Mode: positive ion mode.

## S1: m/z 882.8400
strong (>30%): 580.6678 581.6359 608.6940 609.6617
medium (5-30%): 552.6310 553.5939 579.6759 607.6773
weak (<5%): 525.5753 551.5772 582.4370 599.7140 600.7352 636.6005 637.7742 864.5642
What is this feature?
Best ion formula, uncertain: C55H110NO6+. The selected precursor is its M+2 isotope peak. Retention 29.5 min.

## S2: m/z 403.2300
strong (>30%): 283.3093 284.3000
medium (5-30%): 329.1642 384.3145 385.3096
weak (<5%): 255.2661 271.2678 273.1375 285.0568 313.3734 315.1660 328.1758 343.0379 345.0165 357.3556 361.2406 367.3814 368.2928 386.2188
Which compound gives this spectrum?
Best ion formula, uncertain: C20H35O8+. This scan alone may not settle the call. Retention 29.9 min.

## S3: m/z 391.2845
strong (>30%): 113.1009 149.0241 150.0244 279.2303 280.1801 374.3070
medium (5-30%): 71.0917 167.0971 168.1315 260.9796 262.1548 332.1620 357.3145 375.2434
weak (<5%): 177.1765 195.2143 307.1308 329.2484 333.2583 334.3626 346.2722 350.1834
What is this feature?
Best ion formula, uncertain: C24H39O4+. Retention 30.0 min.

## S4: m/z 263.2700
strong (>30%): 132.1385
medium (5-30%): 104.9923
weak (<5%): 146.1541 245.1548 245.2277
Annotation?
Best ion formula, uncertain: C14H35N2O2+. Estimated probability 0.74. Retention 30.1 min.
Assigned peaks: 132.1385 C7H18NO+

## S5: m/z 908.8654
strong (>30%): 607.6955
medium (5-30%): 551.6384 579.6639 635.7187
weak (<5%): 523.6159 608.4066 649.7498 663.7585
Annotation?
Best ion formula, uncertain: C57H114NO6+. Retention 30.3 min.

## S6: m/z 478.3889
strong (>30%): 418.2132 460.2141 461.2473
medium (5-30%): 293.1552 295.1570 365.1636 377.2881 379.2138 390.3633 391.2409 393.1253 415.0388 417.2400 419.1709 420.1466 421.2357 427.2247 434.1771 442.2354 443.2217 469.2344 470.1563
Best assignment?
Best ion formula, uncertain: C29H52NO4+. Retention 30.5 min.

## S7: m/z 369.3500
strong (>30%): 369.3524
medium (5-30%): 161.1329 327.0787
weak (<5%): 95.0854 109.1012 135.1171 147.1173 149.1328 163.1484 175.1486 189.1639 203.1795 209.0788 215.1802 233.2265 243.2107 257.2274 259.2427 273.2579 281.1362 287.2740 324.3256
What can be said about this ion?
Best ion formula, uncertain: C27H45+. Estimated probability 0.80. Retention 30.6 min.
Assigned peaks: 95.0854 C7H11+; 109.1012 C8H13+; 135.1171 C10H15+; 147.1173 C11H15+; 149.1328 C11H17+; 161.1329 C12H17+; 163.1484 C12H19+; 175.1486 C13H19+; 189.1639 C14H21+; 203.1795 C15H23+; 215.1802 C16H23+; 233.2265 C17H29+; 243.2107 C18H27+; 257.2274 C19H29+; 259.2427 C19H31+; 273.2579 C20H33+ (C7H12 lost); 287.2740 C21H35+ (C6H10 lost); 369.3524 C27H45+ precursor

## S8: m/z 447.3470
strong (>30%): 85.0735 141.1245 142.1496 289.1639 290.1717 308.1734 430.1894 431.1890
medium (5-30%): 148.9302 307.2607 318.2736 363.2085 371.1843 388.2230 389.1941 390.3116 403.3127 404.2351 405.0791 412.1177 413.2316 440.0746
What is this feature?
Best ion formula, uncertain: C28H47O4+. This scan alone may not settle the call. Much of the strong signal is not assigned to this ion. Retention 30.6 min.

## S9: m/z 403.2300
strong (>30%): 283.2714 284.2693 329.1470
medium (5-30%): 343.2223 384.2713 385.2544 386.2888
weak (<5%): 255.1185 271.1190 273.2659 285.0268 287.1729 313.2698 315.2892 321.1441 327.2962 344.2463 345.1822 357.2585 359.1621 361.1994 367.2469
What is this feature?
Best ion formula, uncertain: C20H35O8+. This scan alone may not settle the call. Retention 30.7 min.

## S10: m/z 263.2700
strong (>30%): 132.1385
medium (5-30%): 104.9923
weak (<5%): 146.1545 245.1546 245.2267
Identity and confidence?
Best ion formula, uncertain: C14H35N2O2+. Estimated probability 0.74. Retention 30.8 min.
Assigned peaks: 132.1385 C7H18NO+

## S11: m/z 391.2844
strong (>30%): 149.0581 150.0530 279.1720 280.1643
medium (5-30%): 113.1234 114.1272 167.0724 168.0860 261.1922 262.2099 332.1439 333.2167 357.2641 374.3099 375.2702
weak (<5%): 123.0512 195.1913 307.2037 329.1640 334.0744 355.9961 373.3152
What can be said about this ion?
Best ion formula, uncertain: C24H39O4+. This scan alone may not settle the call. Much of the strong signal is not assigned to this ion. Retention 31.3 min.

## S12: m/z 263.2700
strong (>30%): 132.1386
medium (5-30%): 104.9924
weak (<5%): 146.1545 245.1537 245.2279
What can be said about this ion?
Best ion formula, uncertain: C14H35N2O2+. Estimated probability 0.74. Retention 31.6 min.
Assigned peaks: 132.1386 C7H18NO+

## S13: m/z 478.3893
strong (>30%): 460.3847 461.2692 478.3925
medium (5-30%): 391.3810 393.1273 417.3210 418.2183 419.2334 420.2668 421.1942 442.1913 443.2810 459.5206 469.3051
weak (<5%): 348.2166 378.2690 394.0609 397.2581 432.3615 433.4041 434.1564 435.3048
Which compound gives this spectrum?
Best ion formula, uncertain: C29H52NO4+. This scan alone may not settle the call. Retention 31.7 min.

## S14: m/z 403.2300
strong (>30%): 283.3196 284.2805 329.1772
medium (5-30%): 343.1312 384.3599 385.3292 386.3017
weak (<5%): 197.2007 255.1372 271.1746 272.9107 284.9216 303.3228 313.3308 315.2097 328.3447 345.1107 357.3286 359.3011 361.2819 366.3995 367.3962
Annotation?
Best ion formula, uncertain: C20H35O8+. This scan alone may not settle the call. Retention 32.4 min.

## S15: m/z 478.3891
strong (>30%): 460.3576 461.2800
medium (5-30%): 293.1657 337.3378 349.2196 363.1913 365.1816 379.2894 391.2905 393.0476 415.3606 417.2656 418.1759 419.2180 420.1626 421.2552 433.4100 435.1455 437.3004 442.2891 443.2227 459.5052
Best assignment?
Best ion formula, uncertain: C29H52NO4+. This scan alone may not settle the call. Retention 32.5 min.

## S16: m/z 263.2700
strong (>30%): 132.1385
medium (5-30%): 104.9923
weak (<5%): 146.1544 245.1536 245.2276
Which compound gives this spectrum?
Best ion formula, uncertain: C14H35N2O2+. Estimated probability 0.74. Retention 32.5 min.
Assigned peaks: 132.1385 C7H18NO+

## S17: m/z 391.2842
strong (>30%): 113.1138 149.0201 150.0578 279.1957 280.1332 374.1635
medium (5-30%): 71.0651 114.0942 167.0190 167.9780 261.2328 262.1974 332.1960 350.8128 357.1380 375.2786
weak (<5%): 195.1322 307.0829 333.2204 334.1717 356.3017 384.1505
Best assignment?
Best ion formula, uncertain: C24H39O4+. Much of the strong signal is not assigned to this ion. Retention 33.0 min.

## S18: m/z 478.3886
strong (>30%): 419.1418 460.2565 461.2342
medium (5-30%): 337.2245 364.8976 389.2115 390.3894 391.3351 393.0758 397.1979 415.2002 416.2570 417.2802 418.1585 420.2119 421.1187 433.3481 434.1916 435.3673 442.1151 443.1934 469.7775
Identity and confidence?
Best ion formula, uncertain: C29H52NO4+. This scan alone may not settle the call. Retention 33.0 min.

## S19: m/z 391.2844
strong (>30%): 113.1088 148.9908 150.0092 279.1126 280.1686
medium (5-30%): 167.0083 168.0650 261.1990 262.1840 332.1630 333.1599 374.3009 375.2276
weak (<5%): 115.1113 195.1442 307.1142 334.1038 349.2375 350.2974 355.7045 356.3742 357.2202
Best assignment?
Best ion formula, uncertain: C24H39O4+. This scan alone may not settle the call. Retention 33.6 min.

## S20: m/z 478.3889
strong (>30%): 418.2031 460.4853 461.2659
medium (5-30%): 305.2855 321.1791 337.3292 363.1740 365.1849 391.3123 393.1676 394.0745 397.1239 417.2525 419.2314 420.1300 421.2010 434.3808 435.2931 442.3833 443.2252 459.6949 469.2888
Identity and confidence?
Best ion formula, uncertain: C29H52NO4+. Retention 33.6 min.

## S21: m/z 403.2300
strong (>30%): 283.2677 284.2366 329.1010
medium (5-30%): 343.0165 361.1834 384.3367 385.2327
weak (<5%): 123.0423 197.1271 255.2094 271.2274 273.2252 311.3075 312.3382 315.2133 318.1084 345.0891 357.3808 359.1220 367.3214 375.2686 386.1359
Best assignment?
Best ion formula, uncertain: C20H35O8+. This scan alone may not settle the call. Retention 34.0 min.

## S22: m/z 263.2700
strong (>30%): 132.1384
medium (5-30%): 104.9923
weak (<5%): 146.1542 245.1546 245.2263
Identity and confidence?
Best ion formula, uncertain: C14H35N2O2+. Estimated probability 0.74. Retention 34.0 min.
Assigned peaks: 132.1384 C7H18NO+

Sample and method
Mass spectrometer: LTQ Velos ETD
Study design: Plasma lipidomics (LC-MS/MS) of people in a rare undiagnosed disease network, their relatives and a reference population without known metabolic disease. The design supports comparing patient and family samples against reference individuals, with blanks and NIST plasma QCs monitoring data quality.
Run type: pooled QC
Method: LC-MS/MS lipidomics positive mode
Project: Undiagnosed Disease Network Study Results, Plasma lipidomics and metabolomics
